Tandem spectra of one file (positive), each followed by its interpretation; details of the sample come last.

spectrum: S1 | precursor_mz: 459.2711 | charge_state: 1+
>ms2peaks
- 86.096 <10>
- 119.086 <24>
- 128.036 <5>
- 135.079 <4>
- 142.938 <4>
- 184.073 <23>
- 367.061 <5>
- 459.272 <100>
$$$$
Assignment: By mass alone: 119.086 C9H11+, 86.096 C5H12N+. Formula: undetermined. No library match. Eluted at 345 s.

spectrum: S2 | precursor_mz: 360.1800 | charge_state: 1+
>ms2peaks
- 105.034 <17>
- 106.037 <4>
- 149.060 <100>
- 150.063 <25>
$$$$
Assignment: Tentative composition C20H26NO5+. (p = 0.53). Eluted at 348 s.
Fragment ions: 105.034 C7H5O+; 149.060 C9H9O2+

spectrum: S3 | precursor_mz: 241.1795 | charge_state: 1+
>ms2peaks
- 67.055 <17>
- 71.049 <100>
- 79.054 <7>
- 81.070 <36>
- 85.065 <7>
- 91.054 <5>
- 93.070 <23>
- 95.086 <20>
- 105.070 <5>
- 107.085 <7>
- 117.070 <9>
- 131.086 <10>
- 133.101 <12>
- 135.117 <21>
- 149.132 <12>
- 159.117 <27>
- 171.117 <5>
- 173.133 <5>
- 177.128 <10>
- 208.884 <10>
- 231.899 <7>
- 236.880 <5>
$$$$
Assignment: C14H25O3+; most likely C14H24O3 as [M+H]+. No structure assigned. (p = 0.86). Eluted at 347 s.
Fragment ions: 67.055 C5H7+; 71.049 C4H7O+; 79.054 C6H7+; 81.070 C6H9+; 85.065 C5H9O+; 91.054 C7H7+; 93.070 C7H9+; 95.086 C7H11+; 105.070 C8H9+; 107.085 C8H11+; 117.070 C9H9+; 131.086 C10H11+; 135.117 C10H15+; 149.132 C11H17+ (C3H8O3 lost); 159.117 C12H15+ (C2H10O3 lost); 171.117 C13H15+ (CH10O3 lost); 173.133 C13H17+ (CH8O3 lost); 177.128 C12H17O+ (C2H8O2 lost)
Possible structures for C14H24O3 [M+H]+ (probability): 0.21 methyl 12-methoxydodeca-9,11-dienoate, COC=CC=CCCCCCCCC(=O)OC; 0.79 not listed

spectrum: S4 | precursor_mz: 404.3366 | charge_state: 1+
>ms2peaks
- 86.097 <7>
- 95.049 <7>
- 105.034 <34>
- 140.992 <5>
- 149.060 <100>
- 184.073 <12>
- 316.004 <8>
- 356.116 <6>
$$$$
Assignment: Candidate ion formulas, none certain: C22H46NO5+ (76% of fragment height). Under C22H46NO5+: assigned ions: 149.060 C9H9O2+, 105.034 C7H5O+, 95.049 C6H7O+. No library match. Eluted at 346 s.

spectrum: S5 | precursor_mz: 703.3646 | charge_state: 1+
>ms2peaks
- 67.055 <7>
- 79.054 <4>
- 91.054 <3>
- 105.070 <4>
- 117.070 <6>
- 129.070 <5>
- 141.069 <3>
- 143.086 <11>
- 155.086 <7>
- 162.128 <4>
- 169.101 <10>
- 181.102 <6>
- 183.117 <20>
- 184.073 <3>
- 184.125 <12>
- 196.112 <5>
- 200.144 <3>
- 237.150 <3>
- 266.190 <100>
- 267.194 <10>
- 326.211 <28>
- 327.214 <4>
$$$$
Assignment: By mass alone: 169.101 C13H13+, 155.086 C12H11+, 143.086 C11H11+, 129.070 C10H9+, 117.070 C9H9+, 67.055 C5H7+. Formula: undetermined. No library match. Eluted at 348 s.

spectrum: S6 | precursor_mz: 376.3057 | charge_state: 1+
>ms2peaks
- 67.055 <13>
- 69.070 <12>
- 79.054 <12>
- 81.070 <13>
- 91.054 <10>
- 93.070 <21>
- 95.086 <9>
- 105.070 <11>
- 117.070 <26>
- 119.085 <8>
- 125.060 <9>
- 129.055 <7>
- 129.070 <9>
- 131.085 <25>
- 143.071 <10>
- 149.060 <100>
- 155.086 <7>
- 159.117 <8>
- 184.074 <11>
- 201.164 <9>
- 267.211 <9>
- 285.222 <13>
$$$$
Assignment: Candidate ion formulas, none certain: C20H42NO5+ (91% of fragment height). The first would be C20H38O5 as [M+NH4]+. Under C20H42NO5+: assigned ions: 201.164 C15H21+, 159.117 C12H15+, 155.086 C12H11+, 149.060 C9H9O2+, 143.071 C7H11O3+, 131.085 C10H11+, 129.070 C10H9+, 129.055 C6H9O3+, 125.060 C7H9O2+, 119.085 C9H11+, 117.070 C9H9+, 105.070 C8H9+, 95.086 C7H11+, 93.070 C7H9+, 91.054 C7H7+, 81.070 C6H9+, 79.054 C6H7+, 69.070 C5H9+, 67.055 C5H7+. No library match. Eluted at 352 s.

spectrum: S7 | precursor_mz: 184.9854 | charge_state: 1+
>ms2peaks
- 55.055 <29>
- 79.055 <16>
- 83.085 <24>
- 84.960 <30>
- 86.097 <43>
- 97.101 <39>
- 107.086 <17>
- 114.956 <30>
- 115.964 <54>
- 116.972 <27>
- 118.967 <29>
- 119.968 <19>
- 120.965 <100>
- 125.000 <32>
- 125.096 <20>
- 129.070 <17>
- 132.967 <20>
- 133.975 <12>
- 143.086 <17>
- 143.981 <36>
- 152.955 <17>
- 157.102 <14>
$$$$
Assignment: Reads as inorganic or metal-containing ion. A better scan would help confirm this. (p = 0.78). Eluted at 346 s.

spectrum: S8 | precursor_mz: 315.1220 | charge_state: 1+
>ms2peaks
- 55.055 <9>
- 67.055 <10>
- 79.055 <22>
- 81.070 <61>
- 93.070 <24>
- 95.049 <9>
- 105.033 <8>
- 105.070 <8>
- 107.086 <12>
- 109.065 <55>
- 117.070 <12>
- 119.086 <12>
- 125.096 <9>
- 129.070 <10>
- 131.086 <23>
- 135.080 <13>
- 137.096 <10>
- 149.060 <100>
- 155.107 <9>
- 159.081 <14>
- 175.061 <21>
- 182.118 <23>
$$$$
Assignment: Tentative composition C18H19O5+. (p = 0.56). Eluted at 348 s.
Fragment ions: 55.055 C4H7+; 67.055 C5H7+; 79.055 C6H7+; 81.070 C6H9+; 93.070 C7H9+; 95.049 C6H7O+; 105.033 C7H5O+; 105.070 C8H9+; 107.086 C8H11+; 109.065 C7H9O+; 117.070 C9H9+; 119.086 C9H11+; 125.096 C8H13O+; 129.070 C10H9+; 131.086 C10H11+; 135.080 C9H11O+; 137.096 C9H13O+; 149.060 C9H9O2+; 159.081 C11H11O+; 175.061 C7H11O5+

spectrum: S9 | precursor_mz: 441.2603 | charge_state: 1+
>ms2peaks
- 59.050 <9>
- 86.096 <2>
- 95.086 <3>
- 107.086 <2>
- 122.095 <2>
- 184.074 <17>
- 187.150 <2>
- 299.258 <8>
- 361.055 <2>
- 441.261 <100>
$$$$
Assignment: By mass alone: 107.086 C8H11+, 95.086 C7H11+, 86.096 C5H12N+, 59.050 C3H7O+. Formula: undetermined. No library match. Eluted at 353 s.

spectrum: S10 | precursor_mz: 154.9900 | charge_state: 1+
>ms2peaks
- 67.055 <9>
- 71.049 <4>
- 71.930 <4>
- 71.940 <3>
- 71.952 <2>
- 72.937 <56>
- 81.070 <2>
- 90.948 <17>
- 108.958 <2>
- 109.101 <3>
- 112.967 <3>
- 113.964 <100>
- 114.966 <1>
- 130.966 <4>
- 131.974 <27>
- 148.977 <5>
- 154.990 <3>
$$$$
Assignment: Reads as inorganic or metal-containing ion. (p = 0.80). Eluted at 346 s.

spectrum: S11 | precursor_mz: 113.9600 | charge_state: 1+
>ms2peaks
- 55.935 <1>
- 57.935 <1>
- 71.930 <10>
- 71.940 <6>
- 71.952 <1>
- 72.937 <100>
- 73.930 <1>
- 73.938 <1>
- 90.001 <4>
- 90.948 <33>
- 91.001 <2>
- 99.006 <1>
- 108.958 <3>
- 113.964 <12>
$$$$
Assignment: Reads as inorganic or metal-containing ion. (p = 0.80). Eluted at 347 s.

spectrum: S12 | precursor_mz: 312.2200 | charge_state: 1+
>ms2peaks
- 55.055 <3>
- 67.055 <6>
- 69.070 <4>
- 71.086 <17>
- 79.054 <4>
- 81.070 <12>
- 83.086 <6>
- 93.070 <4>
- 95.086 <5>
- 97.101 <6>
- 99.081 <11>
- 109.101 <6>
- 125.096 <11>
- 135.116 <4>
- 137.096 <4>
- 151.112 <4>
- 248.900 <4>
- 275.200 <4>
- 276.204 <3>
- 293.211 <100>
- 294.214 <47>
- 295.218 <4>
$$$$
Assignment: By mass alone: 109.101 C8H13+, 99.081 C6H11O+, 97.101 C7H13+, 83.086 C6H11+, 81.070 C6H9+, 71.086 C5H11+, 67.055 C5H7+. Formula: undetermined. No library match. Eluted at 352 s.

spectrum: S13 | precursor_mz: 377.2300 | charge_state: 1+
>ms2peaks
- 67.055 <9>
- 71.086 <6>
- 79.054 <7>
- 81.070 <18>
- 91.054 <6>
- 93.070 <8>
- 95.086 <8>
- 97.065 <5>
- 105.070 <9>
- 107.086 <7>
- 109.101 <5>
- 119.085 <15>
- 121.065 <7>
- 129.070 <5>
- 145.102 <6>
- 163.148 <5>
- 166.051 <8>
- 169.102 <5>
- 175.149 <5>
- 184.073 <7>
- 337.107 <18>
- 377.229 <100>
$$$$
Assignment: By mass alone: 169.102 C13H13+, 163.148 C12H19+, 145.102 C11H13+, 129.070 C10H9+, 121.065 C8H9O+, 119.085 C9H11+, 109.101 C8H13+, 107.086 C8H11+, 105.070 C8H9+, 97.065 C6H9O+, 95.086 C7H11+, 93.070 C7H9+, 91.054 C7H7+, 81.070 C6H9+, 79.054 C6H7+, 71.086 C5H11+, 67.055 C5H7+. Formula: undetermined. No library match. Eluted at 345 s.

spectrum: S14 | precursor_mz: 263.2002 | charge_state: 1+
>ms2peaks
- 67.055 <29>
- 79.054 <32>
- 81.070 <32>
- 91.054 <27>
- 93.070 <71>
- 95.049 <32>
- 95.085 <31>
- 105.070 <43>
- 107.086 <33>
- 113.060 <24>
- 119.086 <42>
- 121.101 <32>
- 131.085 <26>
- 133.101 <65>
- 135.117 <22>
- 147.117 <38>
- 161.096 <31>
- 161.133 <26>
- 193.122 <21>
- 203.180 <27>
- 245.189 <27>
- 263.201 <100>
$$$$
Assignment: A weak lead: FA 17:3;O, C17H28O3, [M+H-H2O]+. (p = 0.68). Eluted at 347 s.
Fragment ions: 67.055 C5H7+; 79.054 C6H7+; 81.070 C6H9+; 91.054 C7H7+; 93.070 C7H9+; 95.049 C6H7O+; 95.085 C7H11+; 105.070 C8H9+; 107.086 C8H11+; 113.060 C6H9O2+; 119.086 C9H11+; 121.101 C9H13+; 131.085 C10H11+; 133.101 C10H13+; 135.117 C10H15+; 147.117 C11H15+; 161.096 C11H13O+; 161.133 C12H17+; 193.122 C12H17O2+ (C5H10 lost); 203.180 C15H23+ (C2H4O2 lost); 245.189 C17H25O+ (H2O lost); 263.201 C17H27O2+ precursor

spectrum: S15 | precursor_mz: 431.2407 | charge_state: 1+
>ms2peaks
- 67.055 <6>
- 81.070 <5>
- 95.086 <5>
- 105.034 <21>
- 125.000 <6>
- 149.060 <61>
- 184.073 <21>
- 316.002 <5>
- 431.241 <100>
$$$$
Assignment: By mass alone: 95.086 C7H11+, 81.070 C6H9+, 67.055 C5H7+. Candidate ion formulas, none certain: C18H40O9P+ (92% of fragment height); C23H36NaO6+ (92% of fragment height). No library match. Eluted at 348 s.

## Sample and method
Species: Mus musculus
Mass spectrometer: Q Exactive
Study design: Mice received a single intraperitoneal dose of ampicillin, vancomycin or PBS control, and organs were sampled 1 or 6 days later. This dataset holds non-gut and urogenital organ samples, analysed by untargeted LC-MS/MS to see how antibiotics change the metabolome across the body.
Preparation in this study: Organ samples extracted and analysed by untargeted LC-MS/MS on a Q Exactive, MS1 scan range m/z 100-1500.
Sample metadata: sex: female; material: heart
Data set: ABX 3D Mouse Plates 22-28
Tags: 3DMouse
Accession: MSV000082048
